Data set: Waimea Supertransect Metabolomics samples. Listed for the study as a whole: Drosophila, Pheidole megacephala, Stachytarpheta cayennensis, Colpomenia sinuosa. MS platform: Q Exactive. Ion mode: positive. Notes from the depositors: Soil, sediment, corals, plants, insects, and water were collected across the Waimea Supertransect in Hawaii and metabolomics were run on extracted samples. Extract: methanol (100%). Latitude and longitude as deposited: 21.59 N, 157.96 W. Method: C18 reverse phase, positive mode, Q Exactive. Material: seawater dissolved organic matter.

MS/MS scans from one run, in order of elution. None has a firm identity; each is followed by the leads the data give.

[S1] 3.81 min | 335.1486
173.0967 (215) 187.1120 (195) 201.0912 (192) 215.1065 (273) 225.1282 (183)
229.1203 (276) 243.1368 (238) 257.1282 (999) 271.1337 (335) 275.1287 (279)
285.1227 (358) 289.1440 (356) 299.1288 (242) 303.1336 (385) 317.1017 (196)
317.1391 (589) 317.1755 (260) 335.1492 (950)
Ion formula C18H23O6+; adduct and structure open. This scan alone may not settle the call.
Annotated peaks: 173.0967 = C12H13O+; 187.1120 = C13H15O+; 201.0912 = C13H13O2+; 215.1065 = C14H15O2+; 225.1282 = C16H17O+; 271.1337 = C17H19O3+ loss of CH2O2 + H2O; 275.1287 = C16H19O4+ loss of C2H4O2; 289.1440 = C17H21O4+ loss of CH2O2; 299.1288 = C18H19O4+ loss of 2 H2O; 317.1391 = C18H21O5+ loss of H2O; 335.1492 = precursor

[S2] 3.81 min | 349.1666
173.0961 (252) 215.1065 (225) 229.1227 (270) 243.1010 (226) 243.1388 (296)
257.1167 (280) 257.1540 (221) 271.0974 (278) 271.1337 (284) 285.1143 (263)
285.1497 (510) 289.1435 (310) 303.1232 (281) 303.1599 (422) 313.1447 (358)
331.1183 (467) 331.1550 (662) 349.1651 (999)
Likely formula C19H24O6 ([M+H]+, ion C19H25O6+).
Annotated peaks: 173.0961 = C12H13O+; 215.1065 = C14H15O2+; 229.1227 = C15H17O2+; 243.1388 = C16H19O2+; 257.1540 = C17H21O2+ loss of C2H4O4; 271.0974 = C16H15O4+ loss of C3H10O2; 271.1337 = C17H19O3+ loss of C2H6O3; 285.1143 = C17H17O4+ loss of C2H8O2; 285.1497 = C18H21O3+ loss of CH2O2 + H2O; 289.1435 = C17H21O4+ loss of C2H4O2; 303.1232 = C17H19O5+ loss of C2H6O; 303.1599 = C18H23O4+ loss of CH2O2; 313.1447 = C19H21O4+ loss of 2 H2O; 331.1550 = C19H23O5+ loss of H2O; 349.1651 = precursor

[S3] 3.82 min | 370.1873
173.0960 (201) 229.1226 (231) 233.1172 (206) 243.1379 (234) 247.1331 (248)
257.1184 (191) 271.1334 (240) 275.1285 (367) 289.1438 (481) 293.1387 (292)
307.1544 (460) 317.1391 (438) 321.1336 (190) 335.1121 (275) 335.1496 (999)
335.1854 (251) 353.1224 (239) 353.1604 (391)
Probably not a sample metabolite as such: calcium adduct ion, CaC17H32NO5+.

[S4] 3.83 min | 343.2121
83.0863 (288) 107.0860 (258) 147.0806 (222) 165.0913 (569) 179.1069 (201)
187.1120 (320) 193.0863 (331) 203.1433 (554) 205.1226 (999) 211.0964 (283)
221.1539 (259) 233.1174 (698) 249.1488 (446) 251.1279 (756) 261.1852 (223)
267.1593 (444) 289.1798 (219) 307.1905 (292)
Ion formula probably C18H31O6+.
Annotated peaks: 83.0863 = C6H11+; 107.0860 = C8H11+; 147.0806 = C10H11O+; 165.0913 = C10H13O2+; 179.1069 = C11H15O2+; 187.1120 = C13H15O+; 211.0964 = C11H15O4+; 221.1539 = C14H21O2+; 249.1488 = C15H21O3+ loss of C3H10O3; 261.1852 = C17H25O2+ loss of CH6O4; 267.1593 = C15H23O4+ loss of C3H8O2; 289.1798 = C18H25O3+ loss of 3 H2O; 307.1905 = C18H27O4+ loss of 2 H2O

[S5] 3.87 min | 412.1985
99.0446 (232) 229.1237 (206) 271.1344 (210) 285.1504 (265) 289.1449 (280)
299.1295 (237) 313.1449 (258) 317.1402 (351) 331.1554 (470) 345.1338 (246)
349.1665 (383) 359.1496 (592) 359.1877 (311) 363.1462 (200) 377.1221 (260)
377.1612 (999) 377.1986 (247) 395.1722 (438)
Likely formula C20H26O8 ([M+NH4]+, ion C20H30NO8+). This scan alone may not settle the call.
Annotated peaks: 99.0446 = C5H7O2+; 229.1237 = C15H17O2+; 271.1344 = C17H19O3+; 285.1504 = C18H21O3+; 289.1449 = C17H21O4+; 299.1295 = C18H19O4+; 313.1449 = C19H21O4+ loss of CH9NO4; 317.1402 = C18H21O5+ loss of C2H9NO3; 331.1554 = C19H23O5+ loss of CH7NO3; 345.1338 = C19H21O6+ loss of CH9NO2; 349.1665 = C19H25O6+ loss of CH5NO2; 359.1496 = C20H23O6+ loss of 2 H2O + NH3; 363.1462 = C19H23O7+ loss of CH7NO; 377.1612 = C20H25O7+ loss of H2O + NH3; 395.1722 = C20H27O8+ loss of NH3

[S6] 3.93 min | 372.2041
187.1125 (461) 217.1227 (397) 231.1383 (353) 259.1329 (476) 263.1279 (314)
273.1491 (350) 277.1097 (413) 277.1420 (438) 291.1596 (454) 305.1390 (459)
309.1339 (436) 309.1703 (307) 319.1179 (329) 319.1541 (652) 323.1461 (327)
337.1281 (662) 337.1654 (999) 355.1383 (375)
Likely formula C18H26O7 ([M+NH4]+, ion C18H30NO7+). This scan alone may not settle the call.
Annotated peaks: 187.1125 = C13H15O+; 231.1383 = C15H19O2+; 259.1329 = C16H19O3+; 263.1279 = C15H19O4+; 273.1491 = C17H21O3+ loss of CH9NO4; 277.1097 = C15H17O5+ loss of C3H13NO2; 291.1596 = C17H23O4+ loss of CH7NO3; 305.1390 = C17H21O5+ loss of CH9NO2; 309.1339 = C16H21O6+ loss of C2H9NO; 309.1703 = C17H25O5+ loss of CH5NO2; 319.1541 = C18H23O5+ loss of 2 H2O + NH3; 337.1654 = C18H25O6+ loss of H2O + NH3

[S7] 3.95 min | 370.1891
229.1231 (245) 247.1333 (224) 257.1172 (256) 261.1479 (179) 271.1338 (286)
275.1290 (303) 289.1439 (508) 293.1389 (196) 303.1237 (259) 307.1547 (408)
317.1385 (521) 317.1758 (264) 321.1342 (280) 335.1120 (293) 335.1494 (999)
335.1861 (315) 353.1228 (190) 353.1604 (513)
Probably not a sample metabolite as such: calcium adduct ion, CaC17H32NO5+.

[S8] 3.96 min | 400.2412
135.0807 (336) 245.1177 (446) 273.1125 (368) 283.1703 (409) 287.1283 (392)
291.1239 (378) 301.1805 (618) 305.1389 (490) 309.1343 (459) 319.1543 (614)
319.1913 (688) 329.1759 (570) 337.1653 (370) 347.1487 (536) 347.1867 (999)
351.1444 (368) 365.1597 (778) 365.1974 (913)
Unassigned.

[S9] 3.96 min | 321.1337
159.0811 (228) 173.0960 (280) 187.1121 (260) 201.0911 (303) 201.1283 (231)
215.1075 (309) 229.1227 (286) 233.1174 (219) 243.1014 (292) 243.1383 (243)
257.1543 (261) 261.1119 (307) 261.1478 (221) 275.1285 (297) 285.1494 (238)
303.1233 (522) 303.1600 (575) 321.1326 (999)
Likely formula C17H20O6 ([M+H]+, ion C17H21O6+). This scan alone may not settle the call.
Annotated peaks: 159.0811 = C11H11O+; 173.0960 = C12H13O+; 187.1121 = C13H15O+; 201.0911 = C13H13O2+; 201.1283 = C14H17O+; 215.1075 = C14H15O2+; 229.1227 = C15H17O2+ loss of C2H4O4; 233.1174 = C14H17O3+ loss of C3H4O3; 243.1014 = C15H15O3+ loss of C2H6O3; 243.1383 = C16H19O2+ loss of CH2O4; 261.1119 = C15H17O4+ loss of C2H4O2; 275.1285 = C16H19O4+ loss of CH2O2; 303.1233 = C17H19O5+ loss of H2O; 321.1326 = precursor

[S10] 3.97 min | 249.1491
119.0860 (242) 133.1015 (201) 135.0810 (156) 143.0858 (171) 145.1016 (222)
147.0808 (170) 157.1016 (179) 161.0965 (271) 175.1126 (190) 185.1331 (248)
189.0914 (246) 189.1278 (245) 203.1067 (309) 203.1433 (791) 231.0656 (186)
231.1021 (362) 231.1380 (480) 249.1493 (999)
Likely formula C15H20O3 ([M+H]+, ion C15H21O3+). Likely class: Prenol lipids.
Annotated peaks: 119.0860 = C9H11+; 133.1015 = C10H13+; 135.0810 = C9H11O+; 143.0858 = C11H11+; 145.1016 = C11H13+; 147.0808 = C10H11O+; 157.1016 = C12H13+ loss of C3H8O3; 161.0965 = C11H13O+ loss of C4H8O2; 175.1126 = C12H15O+ loss of C3H6O2; 185.1331 = C14H17+ loss of CH2O2 + H2O; 189.0914 = C12H13O2+ loss of C3H8O; 189.1278 = C13H17O+ loss of C2H4O2; 203.1067 = C13H15O2+ loss of C2H6O; 203.1433 = C14H19O+ loss of CH2O2; 231.1380 = C15H19O2+ loss of H2O; 249.1493 = precursor

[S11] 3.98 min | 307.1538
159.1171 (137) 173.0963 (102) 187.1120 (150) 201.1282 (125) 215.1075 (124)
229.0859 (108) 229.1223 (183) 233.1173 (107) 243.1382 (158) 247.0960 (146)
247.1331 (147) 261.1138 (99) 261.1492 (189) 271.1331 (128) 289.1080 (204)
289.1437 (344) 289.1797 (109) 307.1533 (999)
Likely formula C17H22O5 ([M+H]+, ion C17H23O5+).
Annotated peaks: 159.1171 = C12H15+; 173.0963 = C12H13O+; 187.1120 = C13H15O+; 201.1282 = C14H17O+; 215.1075 = C14H15O2+ loss of C3H8O3; 229.0859 = C14H13O3+ loss of C3H10O2; 229.1223 = C15H17O2+ loss of C2H6O3; 233.1173 = C14H17O3+ loss of C3H6O2; 243.1382 = C16H19O2+ loss of CH2O2 + H2O; 247.1331 = C15H19O3+ loss of C2H4O2; 261.1138 = C15H17O4+ loss of C2H6O; 261.1492 = C16H21O3+ loss of CH2O2; 271.1331 = C17H19O3+ loss of 2 H2O; 289.1437 = C17H21O4+ loss of H2O; 307.1533 = precursor
Ranked candidates for C17H22O5 [M+H]+: Tenulin, CC1CC2OC(=O)C3(C)C2C(OC3(C)O)C2(C)C(=O)C=CC12: 19%; other: 81%

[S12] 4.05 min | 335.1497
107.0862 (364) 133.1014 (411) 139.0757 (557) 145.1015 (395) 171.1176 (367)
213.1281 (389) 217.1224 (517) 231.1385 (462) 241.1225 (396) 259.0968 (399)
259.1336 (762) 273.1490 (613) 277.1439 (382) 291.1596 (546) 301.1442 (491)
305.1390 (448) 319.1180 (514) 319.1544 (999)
Ion formula probably C18H23O6+.
Annotated peaks: 107.0862 = C8H11+; 133.1014 = C10H13+; 139.0757 = C8H11O2+; 145.1015 = C11H13+; 171.1176 = C13H15+; 213.1281 = C15H17O+; 217.1224 = C14H17O2+; 231.1385 = C15H19O2+; 241.1225 = C16H17O2+ loss of C2H6O4; 259.0968 = C15H15O4+ loss of C3H8O2; 259.1336 = C16H19O3+ loss of C2H4O3; 273.1490 = C17H21O3+ loss of CH2O3; 277.1439 = C16H21O4+ loss of C2H2O2; 291.1596 = C17H23O4+ loss of CO2; 305.1390 = C17H21O5+ loss of CH2O; 319.1180 = C17H19O6+ loss of CH4

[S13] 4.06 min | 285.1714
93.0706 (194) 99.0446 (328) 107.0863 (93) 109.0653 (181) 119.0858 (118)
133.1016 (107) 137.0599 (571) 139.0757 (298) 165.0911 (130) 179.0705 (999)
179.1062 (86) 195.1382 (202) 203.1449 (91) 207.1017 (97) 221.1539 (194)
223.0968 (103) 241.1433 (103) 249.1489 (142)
Ion formula probably C15H25O5+. This scan alone may not settle the call.
Annotated peaks: 93.0706 = C7H9+; 99.0446 = C5H7O2+; 107.0863 = C8H11+; 109.0653 = C7H9O+; 119.0858 = C9H11+; 133.1016 = C10H13+; 137.0599 = C8H9O2+; 139.0757 = C8H11O2+; 165.0911 = C10H13O2+; 195.1382 = C12H19O2+ loss of C3H6O3; 203.1449 = C14H19O+ loss of CH6O4; 207.1017 = C12H15O3+ loss of C3H10O2; 221.1539 = C14H21O2+ loss of CH2O2 + H2O; 223.0968 = C12H15O4+ loss of C3H10O; 241.1433 = C13H21O4+ loss of C2H4O; 249.1489 = C15H21O3+ loss of 2 H2O

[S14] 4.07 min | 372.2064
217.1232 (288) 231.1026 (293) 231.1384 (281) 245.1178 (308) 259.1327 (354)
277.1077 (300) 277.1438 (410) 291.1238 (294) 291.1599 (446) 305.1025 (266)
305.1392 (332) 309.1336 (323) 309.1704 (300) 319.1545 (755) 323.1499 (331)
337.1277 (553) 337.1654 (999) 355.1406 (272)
No confident match or formula.

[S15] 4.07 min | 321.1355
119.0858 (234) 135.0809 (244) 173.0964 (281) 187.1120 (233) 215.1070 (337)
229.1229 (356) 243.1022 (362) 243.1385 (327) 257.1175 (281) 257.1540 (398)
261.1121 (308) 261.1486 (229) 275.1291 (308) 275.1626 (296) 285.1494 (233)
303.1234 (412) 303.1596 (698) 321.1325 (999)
Fragments with one fitting formula: 119.0858 C9H11+.

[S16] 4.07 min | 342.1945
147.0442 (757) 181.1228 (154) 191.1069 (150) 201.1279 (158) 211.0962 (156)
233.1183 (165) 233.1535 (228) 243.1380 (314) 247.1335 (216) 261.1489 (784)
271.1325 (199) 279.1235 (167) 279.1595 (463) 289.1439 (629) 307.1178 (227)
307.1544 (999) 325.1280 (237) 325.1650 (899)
Unknown.

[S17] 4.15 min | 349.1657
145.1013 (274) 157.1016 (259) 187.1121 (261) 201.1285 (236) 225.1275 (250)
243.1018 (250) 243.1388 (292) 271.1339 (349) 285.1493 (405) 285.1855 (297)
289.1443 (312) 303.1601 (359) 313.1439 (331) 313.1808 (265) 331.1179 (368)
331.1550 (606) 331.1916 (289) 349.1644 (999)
Likely formula C19H24O6 ([M+H]+, ion C19H25O6+).
Annotated peaks: 145.1013 = C11H13+; 157.1016 = C12H13+; 187.1121 = C13H15O+; 201.1285 = C14H17O+; 225.1275 = C16H17O+; 243.1018 = C15H15O3+; 243.1388 = C16H19O2+; 271.1339 = C17H19O3+ loss of C2H6O3; 285.1493 = C18H21O3+ loss of CH2O2 + H2O; 289.1443 = C17H21O4+ loss of C2H4O2; 303.1601 = C18H23O4+ loss of CH2O2; 313.1439 = C19H21O4+ loss of 2 H2O; 331.1550 = C19H23O5+ loss of H2O; 349.1644 = precursor

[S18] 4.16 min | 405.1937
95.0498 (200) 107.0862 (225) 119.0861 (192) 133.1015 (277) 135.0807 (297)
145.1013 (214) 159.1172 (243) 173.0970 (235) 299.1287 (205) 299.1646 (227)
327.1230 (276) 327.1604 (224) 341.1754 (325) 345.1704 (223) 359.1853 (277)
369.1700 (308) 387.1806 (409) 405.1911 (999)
Likely formula C22H28O7 ([M+H]+, ion C22H29O7+). This scan alone may not settle the call.
Annotated peaks: 95.0498 = C6H7O+; 107.0862 = C8H11+; 119.0861 = C9H11+; 133.1015 = C10H13+; 135.0807 = C9H11O+; 145.1013 = C11H13+; 159.1172 = C12H15+; 173.0970 = C12H13O+; 299.1287 = C18H19O4+; 299.1646 = C19H23O3+; 327.1230 = C19H19O5+ loss of C3H10O2; 327.1604 = C20H23O4+ loss of C2H6O3; 341.1754 = C21H25O4+ loss of CH2O2 + H2O; 345.1704 = C20H25O5+ loss of C2H4O2; 359.1853 = C21H27O5+ loss of CH2O2; 369.1700 = C22H25O5+ loss of 2 H2O; 387.1806 = C22H27O6+ loss of H2O; 405.1911 = precursor

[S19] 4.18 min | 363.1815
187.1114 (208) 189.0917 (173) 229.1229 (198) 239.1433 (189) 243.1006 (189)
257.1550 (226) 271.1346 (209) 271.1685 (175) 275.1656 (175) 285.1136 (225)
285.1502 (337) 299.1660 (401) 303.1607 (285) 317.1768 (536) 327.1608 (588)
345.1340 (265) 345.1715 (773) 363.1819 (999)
Likely formula C20H26O6 ([M+H]+, ion C20H27O6+).
Annotated peaks: 189.0917 = C12H13O2+; 229.1229 = C15H17O2+; 239.1433 = C17H19O+; 257.1550 = C17H21O2+; 271.1346 = C17H19O3+ loss of C3H8O3; 275.1656 = C17H23O3+ loss of C3H4O3; 285.1136 = C17H17O4+ loss of C3H10O2; 285.1502 = C18H21O3+ loss of C2H6O3; 299.1660 = C19H23O3+ loss of CH2O2 + H2O; 303.1607 = C18H23O4+ loss of C2H4O2; 317.1768 = C19H25O4+ loss of CH2O2; 327.1608 = C20H23O4+ loss of 2 H2O; 345.1715 = C20H25O5+ loss of H2O; 363.1819 = precursor

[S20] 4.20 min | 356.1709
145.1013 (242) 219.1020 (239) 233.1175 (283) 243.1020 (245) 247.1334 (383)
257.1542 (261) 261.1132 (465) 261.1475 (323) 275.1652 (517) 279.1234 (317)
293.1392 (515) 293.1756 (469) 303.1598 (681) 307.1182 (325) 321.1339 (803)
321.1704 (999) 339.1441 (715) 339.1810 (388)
Likely formula C17H22O7 ([M+NH4]+, ion C17H26NO7+).
Annotated peaks: 145.1013 = C11H13+; 219.1020 = C13H15O3+; 233.1175 = C14H17O3+; 243.1020 = C15H15O3+; 247.1334 = C15H19O3+; 261.1132 = C15H17O4+ loss of C2H9NO3; 279.1234 = C15H19O5+ loss of C2H7NO2; 293.1392 = C16H21O5+ loss of CH5NO2; 307.1182 = C16H19O6+ loss of CH7NO; 321.1339 = C17H21O6+ loss of H2O + NH3; 339.1441 = C17H23O7+ loss of NH3

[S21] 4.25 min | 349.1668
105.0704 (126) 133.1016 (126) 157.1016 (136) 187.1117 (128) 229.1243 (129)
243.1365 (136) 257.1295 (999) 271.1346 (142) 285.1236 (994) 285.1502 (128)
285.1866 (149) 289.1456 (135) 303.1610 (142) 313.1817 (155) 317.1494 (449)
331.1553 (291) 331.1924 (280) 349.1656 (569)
Likely formula C19H24O6 ([M+H]+, ion C19H25O6+).

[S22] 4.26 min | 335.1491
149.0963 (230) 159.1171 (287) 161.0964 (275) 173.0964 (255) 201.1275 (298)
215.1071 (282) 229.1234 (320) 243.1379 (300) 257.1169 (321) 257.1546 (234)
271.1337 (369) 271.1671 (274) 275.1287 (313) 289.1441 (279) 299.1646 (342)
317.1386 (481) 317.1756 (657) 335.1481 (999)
Likely formula C18H22O6 ([M+H]+, ion C18H23O6+).
Annotated peaks: 149.0963 = C10H13O+; 159.1171 = C12H15+; 161.0964 = C11H13O+; 173.0964 = C12H13O+; 201.1275 = C14H17O+; 215.1071 = C14H15O2+; 229.1234 = C15H17O2+; 243.1379 = C16H19O2+ loss of C2H4O4; 257.1169 = C16H17O3+ loss of C2H6O3; 257.1546 = C17H21O2+ loss of CH2O4; 271.1337 = C17H19O3+ loss of CH2O2 + H2O; 275.1287 = C16H19O4+ loss of C2H4O2; 289.1441 = C17H21O4+ loss of CH2O2; 317.1386 = C18H21O5+ loss of H2O; 335.1481 = precursor

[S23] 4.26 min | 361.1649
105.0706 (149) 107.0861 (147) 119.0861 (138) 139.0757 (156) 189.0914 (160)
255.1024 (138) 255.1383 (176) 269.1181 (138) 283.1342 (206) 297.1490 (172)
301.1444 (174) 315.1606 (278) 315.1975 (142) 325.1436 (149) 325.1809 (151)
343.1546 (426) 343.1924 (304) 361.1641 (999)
Likely formula C20H24O6 ([M+H]+, ion C20H25O6+).
Annotated peaks: 105.0706 = C8H9+; 107.0861 = C8H11+; 119.0861 = C9H11+; 139.0757 = C8H11O2+; 189.0914 = C12H13O2+; 255.1024 = C16H15O3+; 255.1383 = C17H19O2+; 269.1181 = C17H17O3+ loss of C3H8O3; 283.1342 = C18H19O3+ loss of C2H6O3; 297.1490 = C19H21O3+ loss of CH2O2 + H2O; 301.1444 = C18H21O4+ loss of C2H4O2; 315.1606 = C19H23O4+ loss of CH2O2; 325.1436 = C20H21O4+ loss of 2 H2O; 343.1546 = C20H23O5+ loss of H2O; 361.1641 = precursor

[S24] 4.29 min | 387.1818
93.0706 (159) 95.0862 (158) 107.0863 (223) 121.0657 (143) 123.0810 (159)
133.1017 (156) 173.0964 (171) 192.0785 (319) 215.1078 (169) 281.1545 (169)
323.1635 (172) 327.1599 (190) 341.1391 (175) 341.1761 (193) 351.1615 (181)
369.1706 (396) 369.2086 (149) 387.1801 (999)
Ion formula probably C22H27O6+.
Annotated peaks: 93.0706 = C7H9+; 95.0862 = C7H11+; 107.0863 = C8H11+; 121.0657 = C8H9O+; 123.0810 = C8H11O+; 133.1017 = C10H13+; 173.0964 = C12H13O+; 192.0785 = C11H12O3+•; 215.1078 = C14H15O2+; 281.1545 = C19H21O2+; 327.1599 = C20H23O4+ loss of C2H4O2; 341.1391 = C20H21O5+ loss of C2H6O; 341.1761 = C21H25O4+ loss of CH2O2; 351.1615 = C22H23O4+ loss of 2 H2O; 369.1706 = C22H25O5+ loss of H2O; 387.1801 = precursor

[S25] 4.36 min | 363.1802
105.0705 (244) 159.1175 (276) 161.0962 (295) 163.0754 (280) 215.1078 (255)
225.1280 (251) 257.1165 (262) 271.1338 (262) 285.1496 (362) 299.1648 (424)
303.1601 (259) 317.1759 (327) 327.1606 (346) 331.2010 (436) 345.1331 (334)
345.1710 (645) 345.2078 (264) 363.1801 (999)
Likely formula C20H26O6 ([M+H]+, ion C20H27O6+).
Annotated peaks: 105.0705 = C8H9+; 159.1175 = C12H15+; 161.0962 = C11H13O+; 163.0754 = C10H11O2+; 215.1078 = C14H15O2+; 225.1280 = C16H17O+; 271.1338 = C17H19O3+ loss of C3H8O3; 285.1496 = C18H21O3+ loss of C2H6O3; 299.1648 = C19H23O3+ loss of CH2O2 + H2O; 303.1601 = C18H23O4+ loss of C2H4O2; 317.1759 = C19H25O4+ loss of CH2O2; 327.1606 = C20H23O4+ loss of 2 H2O; 345.1710 = C20H25O5+ loss of H2O; 363.1801 = precursor
